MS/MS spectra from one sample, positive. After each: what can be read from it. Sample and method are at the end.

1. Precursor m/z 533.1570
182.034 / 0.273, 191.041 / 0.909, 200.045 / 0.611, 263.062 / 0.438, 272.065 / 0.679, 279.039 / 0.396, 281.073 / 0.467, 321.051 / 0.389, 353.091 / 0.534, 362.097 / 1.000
Neutral losses: C6H12O6 to 353.091. RT = 0.3 min

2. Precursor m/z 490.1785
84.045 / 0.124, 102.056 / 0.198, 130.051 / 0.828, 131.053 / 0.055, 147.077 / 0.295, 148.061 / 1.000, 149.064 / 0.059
Probably not a sample metabolite as such: magnesium adduct ion, MgC17H30N4O11+. RT = 0.3 min

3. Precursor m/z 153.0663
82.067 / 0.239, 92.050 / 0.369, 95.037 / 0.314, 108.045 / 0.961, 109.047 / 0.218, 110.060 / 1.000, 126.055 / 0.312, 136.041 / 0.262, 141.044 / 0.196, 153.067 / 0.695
Neutral losses: HCN to 126.055, HNCO to 110.060, CH3NO to 108.045. Tentatively N1-Methyl-2-pyridone-5-carboxamide, Cn1cc(C(N)=O)ccc1=O (C7H8N2O2, [M+H]+). Class: Pyridines and derivatives. RT = 0.4 min.
Possible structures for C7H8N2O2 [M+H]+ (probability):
- N1-Methyl-2-pyridone-5-carboxamide, Cn1cc(C(N)=O)ccc1=O: 58%
- something else: 42%

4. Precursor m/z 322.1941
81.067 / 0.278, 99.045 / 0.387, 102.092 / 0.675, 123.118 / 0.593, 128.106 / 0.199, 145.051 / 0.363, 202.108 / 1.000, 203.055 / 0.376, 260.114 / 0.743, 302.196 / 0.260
Low-mass fragments fit 123.118 C9H15+. RT = 2.9 min

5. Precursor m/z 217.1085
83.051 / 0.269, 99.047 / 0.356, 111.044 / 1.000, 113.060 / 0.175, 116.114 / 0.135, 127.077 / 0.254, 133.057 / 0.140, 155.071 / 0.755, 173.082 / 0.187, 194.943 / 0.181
Tentatively Lactone G (AA-DEG), O=C1CCCCC(=O)OCCOCCO1 (C10H16O5, [M+H]+). This scan alone may not settle the call. RT = 3.2 min.
Possible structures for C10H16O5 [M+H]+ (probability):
- Lactone G (AA-DEG), O=C1CCCCC(=O)OCCOCCO1: 55%
- something else: 45%

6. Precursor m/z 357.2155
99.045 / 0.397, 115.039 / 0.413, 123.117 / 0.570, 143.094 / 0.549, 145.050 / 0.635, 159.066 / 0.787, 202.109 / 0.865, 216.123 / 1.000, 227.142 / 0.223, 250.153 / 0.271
Probably not a sample metabolite as such: magnesium adduct ion, MgC17H34N2O2Cl+. RT = 3.6 min

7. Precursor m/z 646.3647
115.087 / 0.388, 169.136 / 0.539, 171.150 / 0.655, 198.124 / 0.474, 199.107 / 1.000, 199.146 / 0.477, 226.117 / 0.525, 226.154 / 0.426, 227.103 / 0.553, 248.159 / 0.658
Low-mass fragments fit 169.136 C9H17N2O+, 115.087 C5H11N2O+. RT = 3.7 min

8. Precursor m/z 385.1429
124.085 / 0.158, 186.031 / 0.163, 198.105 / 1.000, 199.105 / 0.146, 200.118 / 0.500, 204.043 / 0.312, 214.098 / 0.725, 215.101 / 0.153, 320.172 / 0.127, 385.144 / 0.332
C18H21N6O2S+; most likely C18H20N6O2S as [M+H]+. No structure assigned. This scan alone may not settle the call. RT = 4.6 min.
Possible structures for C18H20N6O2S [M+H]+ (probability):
- Cc1cc(C)nc(Nc2ccc(S(=O)(=O)Nc3nc(C)cc(C)n3)cc2)n1 (in silico): 18%
- something else: 82%

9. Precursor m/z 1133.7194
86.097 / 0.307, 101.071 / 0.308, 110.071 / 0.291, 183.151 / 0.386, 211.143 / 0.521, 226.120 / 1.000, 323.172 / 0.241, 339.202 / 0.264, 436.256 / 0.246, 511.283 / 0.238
Low-mass fragments fit 101.071 C4H9N2O+, 86.097 C5H12N+. Possible markers: 86.097 (leucine or isoleucine immonium). RT = 5.0 min

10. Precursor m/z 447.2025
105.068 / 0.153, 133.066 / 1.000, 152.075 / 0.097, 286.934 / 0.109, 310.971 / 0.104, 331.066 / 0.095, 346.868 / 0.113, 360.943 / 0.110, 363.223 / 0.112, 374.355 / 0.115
Tentative composition C24H31O8+. This scan alone may not settle the call. RT = 5.6 min

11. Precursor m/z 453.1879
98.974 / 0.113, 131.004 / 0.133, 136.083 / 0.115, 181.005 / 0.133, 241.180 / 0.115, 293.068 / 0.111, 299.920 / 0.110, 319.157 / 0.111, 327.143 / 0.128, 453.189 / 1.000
Ion formula C24H30NaO7+; adduct and structure open. Another ion of the same compound would help confirm this. RT = 5.6 min

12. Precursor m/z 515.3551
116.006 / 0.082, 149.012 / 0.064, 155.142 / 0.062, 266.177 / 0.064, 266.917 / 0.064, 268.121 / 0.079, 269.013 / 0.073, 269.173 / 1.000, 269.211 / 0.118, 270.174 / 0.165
Tentative composition C26H52NaO8+. Another ion of the same compound would help confirm this. RT = 5.7 min

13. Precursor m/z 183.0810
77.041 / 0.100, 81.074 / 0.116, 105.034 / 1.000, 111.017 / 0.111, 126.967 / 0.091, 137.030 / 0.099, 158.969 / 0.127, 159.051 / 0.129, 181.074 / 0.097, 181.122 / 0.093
Neutral losses: C6H6 to 105.034. Tentatively Benzophenone, O=C(c1ccccc1)c1ccccc1 (C13H10O, [M+H]+). Class: Benzene and substituted derivatives. RT = 5.8 min.
Possible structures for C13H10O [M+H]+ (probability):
- Benzophenone, O=C(c1ccccc1)c1ccccc1: 58%
- something else: 42%

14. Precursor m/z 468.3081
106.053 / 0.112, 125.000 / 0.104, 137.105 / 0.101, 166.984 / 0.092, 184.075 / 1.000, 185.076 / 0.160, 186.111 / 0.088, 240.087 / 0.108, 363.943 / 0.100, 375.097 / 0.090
Tentative composition C22H47NO7P+. Class: Glycerophospholipids. RT = 5.9 min

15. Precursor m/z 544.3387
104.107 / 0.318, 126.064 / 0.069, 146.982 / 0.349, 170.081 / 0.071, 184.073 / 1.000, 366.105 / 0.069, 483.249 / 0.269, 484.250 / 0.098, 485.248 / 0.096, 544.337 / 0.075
C28H51NO7P+; most likely C28H50NO7P as [M+H]+. No structure assigned. Class: Glycerophospholipids. RT = 6.4 min

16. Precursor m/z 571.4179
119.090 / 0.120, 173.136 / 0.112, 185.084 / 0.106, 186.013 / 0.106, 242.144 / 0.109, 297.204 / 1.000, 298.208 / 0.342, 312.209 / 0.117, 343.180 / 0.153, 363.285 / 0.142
Ion formula C30H60NaO8+; adduct and structure open. Another ion of the same compound would help confirm this. RT = 6.5 min

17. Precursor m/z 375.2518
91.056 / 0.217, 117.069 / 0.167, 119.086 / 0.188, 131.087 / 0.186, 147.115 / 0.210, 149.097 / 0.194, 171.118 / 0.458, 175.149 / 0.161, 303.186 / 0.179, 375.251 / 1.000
Unassigned. RT = 7.3 min

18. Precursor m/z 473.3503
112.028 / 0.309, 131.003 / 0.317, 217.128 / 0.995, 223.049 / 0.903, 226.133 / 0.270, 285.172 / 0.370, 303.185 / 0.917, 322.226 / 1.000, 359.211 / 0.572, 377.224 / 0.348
Not annotated. RT = 7.3 min

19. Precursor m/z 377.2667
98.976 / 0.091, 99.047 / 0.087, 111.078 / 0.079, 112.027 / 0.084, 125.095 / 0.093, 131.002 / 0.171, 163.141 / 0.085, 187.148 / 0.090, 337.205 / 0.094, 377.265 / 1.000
Ion formula C21H38NaO4+; adduct and structure open. Another ion of the same compound would help confirm this. RT = 7.7 min

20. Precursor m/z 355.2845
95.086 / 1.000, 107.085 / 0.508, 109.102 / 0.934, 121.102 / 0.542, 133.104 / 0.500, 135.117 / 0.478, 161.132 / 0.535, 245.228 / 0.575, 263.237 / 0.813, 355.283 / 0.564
C21H39O4+; most likely C21H38O4 as [M+H]+. No structure assigned. RT = 7.8 min

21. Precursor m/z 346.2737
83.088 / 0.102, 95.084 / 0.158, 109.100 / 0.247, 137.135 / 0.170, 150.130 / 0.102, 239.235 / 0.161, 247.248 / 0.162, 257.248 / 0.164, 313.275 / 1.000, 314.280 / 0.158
Tentative composition C22H36NO2+. RT = 8.1 min

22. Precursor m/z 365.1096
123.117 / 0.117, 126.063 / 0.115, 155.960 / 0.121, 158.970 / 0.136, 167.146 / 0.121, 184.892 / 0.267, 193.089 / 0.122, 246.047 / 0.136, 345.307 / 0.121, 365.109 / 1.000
No annotation. RT = 9.4 min

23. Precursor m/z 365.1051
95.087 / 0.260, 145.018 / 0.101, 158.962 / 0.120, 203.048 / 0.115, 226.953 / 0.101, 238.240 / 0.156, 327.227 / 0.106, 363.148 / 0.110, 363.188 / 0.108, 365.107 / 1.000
Tentative composition C12H22NaO11+. This scan alone may not settle the call. RT = 9.9 min

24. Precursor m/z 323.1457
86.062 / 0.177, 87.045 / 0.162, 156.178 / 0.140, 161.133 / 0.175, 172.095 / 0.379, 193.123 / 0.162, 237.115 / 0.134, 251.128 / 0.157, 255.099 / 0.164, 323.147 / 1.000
Low-mass fragments fit 161.133 C12H17+, 87.045 C4H7O2+, 86.062 C4H8NO+. RT = 10.8 min

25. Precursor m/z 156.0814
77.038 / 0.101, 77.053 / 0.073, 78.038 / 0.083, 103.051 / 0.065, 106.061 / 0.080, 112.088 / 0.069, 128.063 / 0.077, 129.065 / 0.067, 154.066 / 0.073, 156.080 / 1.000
Tentative composition C11H10N+. RT = 11.9 min

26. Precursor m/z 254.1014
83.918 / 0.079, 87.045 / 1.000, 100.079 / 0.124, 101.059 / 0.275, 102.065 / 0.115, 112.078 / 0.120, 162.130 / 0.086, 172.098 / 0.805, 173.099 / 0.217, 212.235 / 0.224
Tentatively 2-[acetyl(2-acetyloxyethyl)amino]ethyl acetate, CC(=O)OCCN(CCOC(C)=O)C(C)=O (C10H17NO5, [M+Na]+). This scan alone may not settle the call. RT = 12.5 min.
Possible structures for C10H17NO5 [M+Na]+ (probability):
- 2-[acetyl(2-acetyloxyethyl)amino]ethyl acetate, CC(=O)OCCN(CCOC(C)=O)C(C)=O: 59%
- something else: 41%

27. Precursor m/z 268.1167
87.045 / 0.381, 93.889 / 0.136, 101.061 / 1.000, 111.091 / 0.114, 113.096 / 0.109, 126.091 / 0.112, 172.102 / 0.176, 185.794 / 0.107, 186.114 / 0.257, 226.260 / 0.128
Low-mass fragments fit 87.045 C4H7O2+. Formula candidates: C13H18NO5+ (score 0.19, explains 48%). RT = 12.5 min

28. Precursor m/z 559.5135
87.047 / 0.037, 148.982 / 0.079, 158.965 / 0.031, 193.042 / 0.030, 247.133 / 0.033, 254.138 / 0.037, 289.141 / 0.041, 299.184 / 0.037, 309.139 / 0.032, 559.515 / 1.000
Tentative composition C34H68N2NaO2+. Another ion of the same compound would help confirm this. RT = 12.8 min

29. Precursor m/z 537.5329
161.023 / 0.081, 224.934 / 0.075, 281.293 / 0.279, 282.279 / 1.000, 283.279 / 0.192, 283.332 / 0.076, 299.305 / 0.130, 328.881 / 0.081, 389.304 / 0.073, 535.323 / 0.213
Tentative composition C34H69N2O2+. This scan alone may not settle the call. RT = 12.8 min.
Possible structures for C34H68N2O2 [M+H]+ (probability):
- N-[2-(hexadecanoylamino)ethyl]hexadecanamide, CCCCCCCCCCCCCCCC(=O)NCCNC(=O)CCCCCCCCCCCCCCC: 24%
- 2-hexyl-N-[2-(2-hexyldecanoylamino)ethyl]decanamide, CCCCCCCCC(CCCCCC)C(=O)NCCNC(=O)C(CCCCCC)CCCCCCCC: 3%
- something else: 73%

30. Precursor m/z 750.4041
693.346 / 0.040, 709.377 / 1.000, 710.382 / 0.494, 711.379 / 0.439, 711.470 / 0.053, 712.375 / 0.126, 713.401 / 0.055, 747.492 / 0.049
Formula candidates: C32H65NO16P+ (score 0.11, explains 76%). RT = 13.0 min

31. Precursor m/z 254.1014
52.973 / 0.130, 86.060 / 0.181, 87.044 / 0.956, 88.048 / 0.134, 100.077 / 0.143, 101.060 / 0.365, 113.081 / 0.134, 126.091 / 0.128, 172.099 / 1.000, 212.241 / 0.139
C10H17NNaO5+; most likely C10H17NO5 as [M+Na]+. No structure assigned. Class: Carboxylic acids and derivatives. This scan alone may not settle the call. RT = 13.6 min.
Possible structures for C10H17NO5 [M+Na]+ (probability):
- 2-[acetyl(2-acetyloxyethyl)amino]ethyl acetate, CC(=O)OCCN(CCOC(C)=O)C(C)=O: 37%
- something else: 63%

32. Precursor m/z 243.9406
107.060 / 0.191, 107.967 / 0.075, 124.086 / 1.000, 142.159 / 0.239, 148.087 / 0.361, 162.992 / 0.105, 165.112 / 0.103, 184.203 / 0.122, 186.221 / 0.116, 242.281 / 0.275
No annotation. RT = 14.0 min

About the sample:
Source: Homo sapiens
Acquired on: maXis
Study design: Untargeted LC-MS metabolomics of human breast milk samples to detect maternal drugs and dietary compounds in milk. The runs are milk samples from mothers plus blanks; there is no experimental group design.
Sample: method: RPLC positive mode, maXis impact HD; material: breast milk
Project: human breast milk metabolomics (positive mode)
